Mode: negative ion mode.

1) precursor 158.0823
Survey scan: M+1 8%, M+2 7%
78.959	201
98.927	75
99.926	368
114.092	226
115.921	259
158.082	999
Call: The ion is C7H12NO3-. A better scan would help confirm this. Eluted at 565 s. Energy setting: 57.

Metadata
Organism listed for the study: Eggerthella lenta
Mass spectrometer: Thermo Q Exactive HF hybrid Orbitrap
This injection: time point: TP3; strain: 2243; sample: HR_2243_TP3i_2
Project: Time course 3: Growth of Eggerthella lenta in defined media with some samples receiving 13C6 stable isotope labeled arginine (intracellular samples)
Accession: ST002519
